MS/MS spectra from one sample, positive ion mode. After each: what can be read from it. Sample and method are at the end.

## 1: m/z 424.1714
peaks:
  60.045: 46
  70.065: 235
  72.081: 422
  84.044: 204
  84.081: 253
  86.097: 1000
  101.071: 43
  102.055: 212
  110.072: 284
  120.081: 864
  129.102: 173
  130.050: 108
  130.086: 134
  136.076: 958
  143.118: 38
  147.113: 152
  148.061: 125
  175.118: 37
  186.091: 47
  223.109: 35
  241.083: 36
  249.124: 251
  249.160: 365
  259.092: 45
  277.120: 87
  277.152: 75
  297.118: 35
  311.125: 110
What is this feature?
Tentatively Phe-Glu-Glu, NC(Cc1ccccc1)C(=O)NC(CCC(=O)O)C(=O)NC(CCC(=O)O)C(=O)O or a related isomer (C19H25N3O8, [M+H]+). Retention 2.2 min.
Ranked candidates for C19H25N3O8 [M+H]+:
Phe-Glu-Glu, NC(Cc1ccccc1)C(=O)NC(CCC(=O)O)C(=O)NC(CCC(=O)O)C(=O)O 0.39
Glu-Phe-Glu, NC(CCC(=O)O)C(=O)NC(Cc1ccccc1)C(=O)NC(CCC(=O)O)C(=O)O 0.09
none of these 0.52
Annotated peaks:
60.045 C2H6NO+
70.065 C4H8N+
72.081 C4H10N+
84.044 C4H6NO+
84.081 C5H10N+
86.097 C5H12N+
101.071 C4H9N2O+
102.055 C4H8NO2+
110.072 C5H8N3+
120.081 C8H10N+
130.050 C5H8NO3+
130.086 C6H12NO2+
136.076 C8H10NO+
147.113 C6H15N2O2+
148.061 C5H10NO4+
186.091 C12H12NO+
249.124 C13H17N2O3+
249.160 C14H21N2O2+
259.092 C10H15N2O6+
311.125 C14H19N2O6+

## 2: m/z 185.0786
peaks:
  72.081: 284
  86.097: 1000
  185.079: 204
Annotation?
Ion formula probably C5H9N6O2+. Possibly formed in the source. Some main peaks are unassigned, so the spectrum may be mixed. Retention 2.2 min.

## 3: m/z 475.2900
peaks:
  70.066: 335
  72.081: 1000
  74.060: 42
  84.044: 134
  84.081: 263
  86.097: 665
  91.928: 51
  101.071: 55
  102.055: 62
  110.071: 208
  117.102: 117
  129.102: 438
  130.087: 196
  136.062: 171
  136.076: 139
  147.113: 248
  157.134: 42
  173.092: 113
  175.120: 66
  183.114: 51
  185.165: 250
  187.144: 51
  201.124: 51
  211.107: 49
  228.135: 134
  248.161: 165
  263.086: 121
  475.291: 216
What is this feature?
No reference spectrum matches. No confident formula. By mass alone: 173.092 C7H13N2O3+, 147.113 C6H15N2O2+, 136.076 C8H10NO+, 136.062 C5H6N5+, 130.087 C6H12NO2+, 117.102 C5H13N2O+, 110.071 C5H8N3+, 102.055 C4H8NO2+, 101.071 C4H9N2O+, 86.097 C5H12N+, 84.081 C5H10N+, 84.044 C4H6NO+, 72.081 C4H10N+, 70.066 C4H8N+. Possible markers: 136.062 (protonated adenine), 110.071 (histidine immonium), 86.097 (leucine or isoleucine immonium). Retention 2.2 min.

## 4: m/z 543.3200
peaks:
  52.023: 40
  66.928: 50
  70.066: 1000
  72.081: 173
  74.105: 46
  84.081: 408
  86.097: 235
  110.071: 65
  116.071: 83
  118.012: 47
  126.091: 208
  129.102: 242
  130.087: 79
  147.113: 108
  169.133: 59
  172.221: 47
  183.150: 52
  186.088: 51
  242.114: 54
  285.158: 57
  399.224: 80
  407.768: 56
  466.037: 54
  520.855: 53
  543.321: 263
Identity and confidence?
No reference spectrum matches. No confident formula. By mass alone: 147.113 C6H15N2O2+, 130.087 C6H12NO2+, 126.091 C7H12NO+, 116.071 C5H10NO2+, 110.071 C5H8N3+, 86.097 C5H12N+, 84.081 C5H10N+, 72.081 C4H10N+, 70.066 C4H8N+. Possible markers: 86.097 (leucine or isoleucine immonium), 84.081 (lysine or pipecolate immonium), 70.066 (proline immonium). Retention 2.2 min.

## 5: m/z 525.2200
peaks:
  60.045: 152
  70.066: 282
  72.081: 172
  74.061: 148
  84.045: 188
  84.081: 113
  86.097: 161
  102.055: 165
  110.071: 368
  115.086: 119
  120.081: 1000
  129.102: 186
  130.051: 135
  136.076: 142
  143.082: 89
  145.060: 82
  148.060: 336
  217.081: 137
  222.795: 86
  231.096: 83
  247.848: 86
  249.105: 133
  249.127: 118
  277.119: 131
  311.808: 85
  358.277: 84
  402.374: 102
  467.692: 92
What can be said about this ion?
C23H33N4O10+; most likely C23H32N4O10 as [M+H]+. No structure assigned. This scan alone may not settle the call. Retention 2.2 min.
Ranked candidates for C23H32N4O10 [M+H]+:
CC(C)C(NC(=O)C(CC(=O)O)NC(=O)C(N)Cc1ccc(O)cc1)C(=O)NC(CCC(=O)O)C(=O)O (in silico) 0.12
none of these 0.88
Annotated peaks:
60.045 C2H6NO+
70.066 C4H8N+
72.081 C4H10N+
74.061 C3H8NO+
84.045 C4H6NO+
84.081 C5H10N+
86.097 C5H12N+
102.055 C4H8NO2+
110.071 C5H8N3+
115.086 C5H11N2O+
120.081 C8H10N+
130.051 C5H8NO3+
136.076 C8H10NO+
143.082 C6H11N2O2+
145.060 C5H9N2O3+
148.060 C5H10NO4+
249.127 C18H17O+
277.119 C14H17N2O4+

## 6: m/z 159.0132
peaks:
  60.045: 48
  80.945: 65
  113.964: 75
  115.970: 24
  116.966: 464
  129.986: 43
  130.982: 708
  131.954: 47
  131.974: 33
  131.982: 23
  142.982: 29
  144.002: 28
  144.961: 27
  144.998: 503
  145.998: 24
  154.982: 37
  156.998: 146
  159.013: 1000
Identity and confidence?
Likely inorganic or metal-containing ion. Retention 2.2 min.

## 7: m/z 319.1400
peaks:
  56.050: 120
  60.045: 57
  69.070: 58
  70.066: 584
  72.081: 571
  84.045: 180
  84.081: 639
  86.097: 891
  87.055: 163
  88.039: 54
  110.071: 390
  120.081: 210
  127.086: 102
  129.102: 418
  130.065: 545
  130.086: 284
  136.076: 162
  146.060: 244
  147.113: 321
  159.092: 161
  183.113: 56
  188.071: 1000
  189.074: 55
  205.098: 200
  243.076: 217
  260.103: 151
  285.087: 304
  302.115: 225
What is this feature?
Likely Asn-Trp, NC(=O)CC(N)C(=O)NC(Cc1c[nH]c2ccccc12)C(=O)O or a close isomer (C15H18N4O4, [M+H]+). Class: Carboxylic acids and derivatives. Retention 2.2 min.
Ranked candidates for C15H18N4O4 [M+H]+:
Asn-Trp, NC(=O)CC(N)C(=O)NC(Cc1c[nH]c2ccccc12)C(=O)O 0.72
none of these 0.28
Annotated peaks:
56.050 C3H6N+
60.045 C2H6NO+
69.070 C5H9+
70.066 C4H8N+
72.081 C4H10N+
84.045 C4H6NO+
84.081 C5H10N+
86.097 C5H12N+
87.055 C3H7N2O+
88.039 C3H6NO2+
110.071 C5H8N3+
120.081 C8H10N+
127.086 C6H11N2O+
130.065 C9H8N+
130.086 C6H12NO2+
136.076 C8H10NO+
146.060 C9H8NO+
159.092 C10H11N2+
183.113 C9H15N2O2+
188.071 C11H10NO2+
205.098 C11H13N2O2+
243.076 C13H11N2O3+
260.103 C13H14N3O3+
302.115 C15H16N3O4+

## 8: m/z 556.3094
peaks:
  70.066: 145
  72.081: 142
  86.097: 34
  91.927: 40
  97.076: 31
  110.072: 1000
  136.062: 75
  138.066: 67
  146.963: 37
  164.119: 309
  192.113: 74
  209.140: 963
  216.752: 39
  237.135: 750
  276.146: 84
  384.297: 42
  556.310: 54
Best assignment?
C24H42N7O8+; most likely C24H41N7O8 as [M+H]+. No structure assigned. Class: Polypeptides. This scan alone may not settle the call. Retention 2.3 min.
Annotated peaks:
70.066 C4H8N+
72.081 C4H10N+
110.072 C5H8N3+
136.062 C5H6N5+
138.066 C6H8N3O+
164.119 C9H14N3+
192.113 C10H14N3O+
209.140 C10H17N4O+
237.135 C11H17N4O2+
276.146 C13H18N5O2+
384.297 C19H38N5O3+
556.310 precursor

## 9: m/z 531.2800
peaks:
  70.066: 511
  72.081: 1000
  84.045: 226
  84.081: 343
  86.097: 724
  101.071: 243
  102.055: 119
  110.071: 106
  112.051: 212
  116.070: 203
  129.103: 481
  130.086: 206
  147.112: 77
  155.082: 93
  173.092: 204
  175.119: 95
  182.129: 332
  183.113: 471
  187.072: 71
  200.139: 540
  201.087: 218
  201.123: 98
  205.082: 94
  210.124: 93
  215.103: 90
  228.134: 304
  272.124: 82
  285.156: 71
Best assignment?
Ion formula probably C25H40N4NaO7+. Another ion of the same compound would help confirm this. Retention 2.3 min.
Annotated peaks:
70.066 C4H8N+
72.081 C4H10N+
84.045 C4H6NO+
84.081 C5H10N+
86.097 C5H12N+
101.071 C4H9N2O+
102.055 C4H8NO2+
110.071 C5H8N3+
112.051 C4H6N3O+
116.070 C5H10NO2+
130.086 C6H12NO2+
147.112 C6H15N2O2+
155.082 C7H11N2O2+
173.092 C7H13N2O3+
175.119 C6H15N4O2+
182.129 C9H16N3O+
183.113 C9H15N2O2+
187.072 C7H11N2O4+
200.139 C9H18N3O2+
201.087 C8H13N2O4+
201.123 C9H17N2O3+
205.082 C7H13N2O5+
210.124 C10H16N3O2+
215.103 C9H15N2O4+
228.134 C10H18N3O3+
272.124 C11H18N3O5+
285.156 C12H21N4O4+

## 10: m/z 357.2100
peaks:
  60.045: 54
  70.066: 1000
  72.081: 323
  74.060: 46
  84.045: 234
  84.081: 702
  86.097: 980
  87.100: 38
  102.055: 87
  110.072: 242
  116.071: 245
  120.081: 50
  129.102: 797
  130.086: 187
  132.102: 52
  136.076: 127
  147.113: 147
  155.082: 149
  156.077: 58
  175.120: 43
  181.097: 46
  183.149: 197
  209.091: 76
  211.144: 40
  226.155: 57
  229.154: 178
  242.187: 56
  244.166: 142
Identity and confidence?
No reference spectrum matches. No confident formula. By mass alone: 156.077 C6H10N3O2+, 155.082 C7H11N2O2+, 147.113 C6H15N2O2+, 136.076 C8H10NO+, 132.102 C6H14NO2+, 130.086 C6H12NO2+, 120.081 C8H10N+, 116.071 C5H10NO2+, 110.072 C5H8N3+, 102.055 C4H8NO2+, 86.097 C5H12N+, 84.081 C5H10N+, 84.045 C4H6NO+, 72.081 C4H10N+, 70.066 C4H8N+, 60.045 C2H6NO+. Possible markers: 110.072 (histidine immonium), 86.097 (leucine or isoleucine immonium), 84.081 (lysine or pipecolate immonium). Retention 2.4 min.

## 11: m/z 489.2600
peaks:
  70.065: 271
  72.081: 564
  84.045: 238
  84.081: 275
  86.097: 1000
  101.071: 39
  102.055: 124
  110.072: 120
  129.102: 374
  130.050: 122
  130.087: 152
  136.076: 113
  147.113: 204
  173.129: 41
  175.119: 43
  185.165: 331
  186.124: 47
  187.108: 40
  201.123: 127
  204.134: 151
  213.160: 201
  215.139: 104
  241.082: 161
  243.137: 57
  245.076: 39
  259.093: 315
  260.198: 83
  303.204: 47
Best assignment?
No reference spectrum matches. No confident formula. By mass alone: 147.113 C6H15N2O2+, 136.076 C8H10NO+, 130.087 C6H12NO2+, 130.050 C5H8NO3+, 110.072 C5H8N3+, 102.055 C4H8NO2+, 86.097 C5H12N+, 84.081 C5H10N+, 84.045 C4H6NO+, 72.081 C4H10N+, 70.065 C4H8N+. Possible markers: 86.097 (leucine or isoleucine immonium), 84.081 (lysine or pipecolate immonium), 84.045 (glutamate or glutamine fragment). Retention 2.4 min.

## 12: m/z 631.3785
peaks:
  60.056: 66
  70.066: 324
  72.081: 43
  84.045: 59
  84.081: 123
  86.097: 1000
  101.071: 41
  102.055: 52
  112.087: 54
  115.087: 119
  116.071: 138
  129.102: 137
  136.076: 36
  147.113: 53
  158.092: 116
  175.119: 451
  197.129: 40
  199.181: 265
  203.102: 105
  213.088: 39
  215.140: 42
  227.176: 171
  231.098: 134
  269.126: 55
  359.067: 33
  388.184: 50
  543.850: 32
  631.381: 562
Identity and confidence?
C27H51N8O9+; most likely C27H50N8O9 as [M+H]+. No structure assigned. Class: Polypeptides. Retention 2.4 min.
Annotated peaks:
70.066 C4H8N+
72.081 C4H10N+
84.045 C4H6NO+
84.081 C5H10N+
86.097 C5H12N+
101.071 C4H9N2O+
102.055 C4H8NO2+
112.087 C5H10N3+
115.087 C5H11N2O+
116.071 C5H10NO2+
147.113 C6H15N2O2+
158.092 C6H12N3O2+
175.119 C6H15N4O2+
199.181 C11H23N2O+
227.176 C12H23N2O2+
231.098 C9H15N2O5+
269.126 C12H13N8+
631.381 precursor

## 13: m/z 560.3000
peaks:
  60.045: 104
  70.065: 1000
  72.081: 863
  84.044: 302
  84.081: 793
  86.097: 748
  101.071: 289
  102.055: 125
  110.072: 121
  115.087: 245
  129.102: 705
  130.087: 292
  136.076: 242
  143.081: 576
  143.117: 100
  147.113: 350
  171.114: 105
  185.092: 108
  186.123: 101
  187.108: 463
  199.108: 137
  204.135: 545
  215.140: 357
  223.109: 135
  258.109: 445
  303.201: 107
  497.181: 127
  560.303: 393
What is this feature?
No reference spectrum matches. Ranked ion formulas (unconfirmed): C26H46N3O8S+ 0.63. If right, neutral C26H45N3O8S, [M+H]+. Assuming C26H46N3O8S+: fragments: 258.109 C10H16N3O5+, 223.109 C11H15N2O3+, 215.140 C10H19N2O3+, 204.135 C8H18N3O3+, 199.108 C9H15N2O3+, 187.108 C8H15N2O3+, 186.123 C8H16N3O2+, 185.092 C8H13N2O3+, 171.114 C8H15N2O2+, 147.113 C6H15N2O2+, 143.081 C6H11N2O2+, 136.076 C8H10NO+, 130.087 C6H12NO2+, 115.087 C5H11N2O+, 110.072 C5H8N3+, 102.055 C4H8NO2+, 101.071 C4H9N2O+, 86.097 C5H12N+, 84.081 C5H10N+, 84.044 C4H6NO+, 72.081 C4H10N+, 70.065 C4H8N+, 60.045 C2H6NO+. Retention 2.4 min.

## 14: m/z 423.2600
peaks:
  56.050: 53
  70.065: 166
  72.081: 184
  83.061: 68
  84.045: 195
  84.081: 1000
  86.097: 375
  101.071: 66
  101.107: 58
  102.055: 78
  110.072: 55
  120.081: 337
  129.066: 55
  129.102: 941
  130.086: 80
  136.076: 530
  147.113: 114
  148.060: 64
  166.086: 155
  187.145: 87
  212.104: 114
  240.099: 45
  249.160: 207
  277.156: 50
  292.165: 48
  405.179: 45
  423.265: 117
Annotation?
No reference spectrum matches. Ranked ion formulas (unconfirmed): C21H35N4O5+ 0.66. If right, neutral C21H34N4O5, [M+H]+. Assuming C21H35N4O5+: fragment formulas: 292.165 C15H22N3O3+, 249.160 C14H21N2O2+, 240.099 C10H14N3O4+, 212.104 C9H14N3O3+, 187.145 C9H19N2O2+, 166.086 C9H12NO2+, 148.060 C5H10NO4+, 147.113 C6H15N2O2+, 136.076 C8H10NO+, 130.086 C6H12NO2+, 129.066 C5H9N2O2+, 120.081 C8H10N+, 110.072 C5H8N3+, 102.055 C4H8NO2+, 101.107 C5H13N2+, 101.071 C4H9N2O+, 86.097 C5H12N+, 84.081 C5H10N+, 84.045 C4H6NO+, 83.061 C4H7N2+, 72.081 C4H10N+, 70.065 C4H8N+, 56.050 C3H6N+. Retention 2.5 min.

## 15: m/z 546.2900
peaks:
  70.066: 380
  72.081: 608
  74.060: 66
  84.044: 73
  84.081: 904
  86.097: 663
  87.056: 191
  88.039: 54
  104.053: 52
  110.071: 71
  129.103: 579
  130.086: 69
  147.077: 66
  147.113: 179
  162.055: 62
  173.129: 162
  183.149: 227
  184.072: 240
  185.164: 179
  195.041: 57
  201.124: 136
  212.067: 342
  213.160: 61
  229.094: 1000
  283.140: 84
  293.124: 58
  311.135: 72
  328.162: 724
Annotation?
C22H40N7O9+; most likely C22H39N7O9 as [M+H]+. No structure assigned. Retention 2.5 min.
Annotated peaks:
70.066 C4H8N+
72.081 C4H10N+
74.060 C3H8NO+
84.044 C4H6NO+
84.081 C5H10N+
86.097 C5H12N+
87.056 C3H7N2O+
88.039 C3H6NO2+
110.071 C5H8N3+
130.086 C6H12NO2+
147.077 C5H11N2O3+
147.113 C6H15N2O2+
162.055 C9H8NO2+
173.129 C8H17N2O2+
183.149 C10H19N2O+
184.072 C7H10N3O3+
185.164 C10H21N2O+
201.124 C9H17N2O3+
212.067 C8H10N3O4+
213.160 C11H21N2O2+
229.094 C8H13N4O4+

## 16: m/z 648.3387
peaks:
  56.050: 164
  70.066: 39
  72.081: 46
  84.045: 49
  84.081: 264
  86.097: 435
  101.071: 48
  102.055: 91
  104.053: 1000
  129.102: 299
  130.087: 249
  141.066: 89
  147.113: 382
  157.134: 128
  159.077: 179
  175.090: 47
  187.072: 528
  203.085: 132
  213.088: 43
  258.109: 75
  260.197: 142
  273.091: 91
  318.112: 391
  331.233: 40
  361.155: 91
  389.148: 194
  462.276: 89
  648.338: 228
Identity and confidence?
Ion formula probably C27H50N7O9S+. Retention 2.5 min.
Annotated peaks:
56.050 C3H6N+
72.081 C4H10N+
84.045 C4H6NO+
84.081 C5H10N+
86.097 C5H12N+
101.071 C4H9N2O+
102.055 C4H8NO2+
104.053 C4H10NS+
130.087 C6H12NO2+
141.066 C6H9N2O2+
147.113 C6H15N2O2+
157.134 C8H17N2O+
159.077 C6H11N2O3+
175.090 C7H15N2OS+
187.072 C7H11N2O4+
258.109 C10H16N3O5+
260.197 C12H26N3O3+
361.155 C14H25N4O5S+
462.276 C20H40N5O5S+
648.338 precursor

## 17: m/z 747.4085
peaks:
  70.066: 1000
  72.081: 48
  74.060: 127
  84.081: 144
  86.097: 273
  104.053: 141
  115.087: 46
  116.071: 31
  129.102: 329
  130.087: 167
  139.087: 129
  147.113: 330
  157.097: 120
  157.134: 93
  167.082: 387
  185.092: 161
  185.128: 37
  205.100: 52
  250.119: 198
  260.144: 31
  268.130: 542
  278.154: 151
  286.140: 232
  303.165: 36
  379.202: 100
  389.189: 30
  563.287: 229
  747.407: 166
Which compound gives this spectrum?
C32H59N8O10S+; most likely C32H58N8O10S as [M+H]+. No structure assigned. Class: Polypeptides. Retention 2.6 min.
Annotated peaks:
70.066 C4H8N+
72.081 C4H10N+
74.060 C3H8NO+
84.081 C5H10N+
86.097 C5H12N+
104.053 C4H10NS+
115.087 C5H11N2O+
130.087 C6H12NO2+
139.087 C7H11N2O+
147.113 C6H15N2O2+
157.097 C7H13N2O2+
157.134 C8H17N2O+
205.100 C8H17N2O2S+
250.119 C12H16N3O3+
268.130 C12H18N3O4+
286.140 C12H20N3O5+
747.407 precursor

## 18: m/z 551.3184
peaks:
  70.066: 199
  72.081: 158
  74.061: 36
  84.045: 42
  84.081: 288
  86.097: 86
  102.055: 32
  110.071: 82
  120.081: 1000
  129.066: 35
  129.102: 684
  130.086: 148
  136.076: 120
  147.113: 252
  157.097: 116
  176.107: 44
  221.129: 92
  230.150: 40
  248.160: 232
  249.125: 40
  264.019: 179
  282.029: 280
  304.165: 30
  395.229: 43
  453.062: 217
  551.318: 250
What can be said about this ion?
C26H43N6O7+; most likely C26H42N6O7 as [M+H]+. No structure assigned. Class: Polypeptides. Retention 2.6 min.
Ranked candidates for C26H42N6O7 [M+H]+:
CC(C)C(NC(=O)CN)C(=O)NC(Cc1ccccc1)C(=O)NC(C(=O)NC(CCCCN)C(=O)O)C(C)O (in silico) 0.20
none of these 0.80
Annotated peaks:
70.066 C4H8N+
72.081 C4H10N+
84.045 C4H6NO+
84.081 C5H10N+
86.097 C5H12N+
110.071 C5H8N3+
120.081 C8H10N+
130.086 C6H12NO2+
136.076 C8H10NO+
147.113 C6H15N2O2+
157.097 C7H13N2O2+
176.107 C11H14NO+
221.129 C12H17N2O2+
248.160 C10H22N3O4+
395.229 C19H31N4O5+
551.318 precursor

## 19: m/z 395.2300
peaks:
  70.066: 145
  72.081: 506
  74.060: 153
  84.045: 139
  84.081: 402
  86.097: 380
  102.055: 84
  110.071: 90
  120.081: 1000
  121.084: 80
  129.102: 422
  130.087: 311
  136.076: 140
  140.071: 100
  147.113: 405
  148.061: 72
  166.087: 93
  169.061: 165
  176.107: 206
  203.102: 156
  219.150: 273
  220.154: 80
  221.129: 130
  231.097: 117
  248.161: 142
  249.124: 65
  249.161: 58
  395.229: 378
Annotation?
C19H31N4O5+; most likely C19H30N4O5 as [M+H]+. No structure assigned. Class: Polypeptides. Retention 2.6 min.
Ranked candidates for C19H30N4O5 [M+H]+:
FTK, CC(O)C(NC(=O)C(N)Cc1ccccc1)C(=O)NC(CCCCN)C(=O)O 0.11
threonylphenylalanyllysine, CC(O)C(N)C(=O)NC(Cc1ccccc1)C(=O)NC(CCCCN)C(=O)O 0.05
none of these 0.84
Annotated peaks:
70.066 C4H8N+
72.081 C4H10N+
74.060 C3H8NO+
84.045 C4H6NO+
84.081 C5H10N+
86.097 C5H12N+
102.055 C4H8NO2+
110.071 C5H8N3+
120.081 C8H10N+
130.087 C6H12NO2+
136.076 C8H10NO+
140.071 C7H10NO2+
147.113 C6H15N2O2+
148.061 C5H10NO4+
166.087 C9H12NO2+
169.061 C7H9N2O3+
176.107 C11H14NO+
203.102 C8H15N2O4+
219.150 C13H19N2O+
221.129 C12H17N2O2+
248.161 C10H22N3O4+
249.124 C13H17N2O3+
249.161 C14H21N2O2+
395.229 precursor

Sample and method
Organism: Mus musculus
Mass spectrometer: Q Exactive
Preparation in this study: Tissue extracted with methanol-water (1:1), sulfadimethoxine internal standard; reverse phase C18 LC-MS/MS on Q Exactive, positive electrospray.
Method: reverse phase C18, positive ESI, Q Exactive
Material: caecum
Extract: methanol-water (1:1)
Study: ABX 3D Mouse Plates 1-16
Keywords: 3DMouse
MassIVE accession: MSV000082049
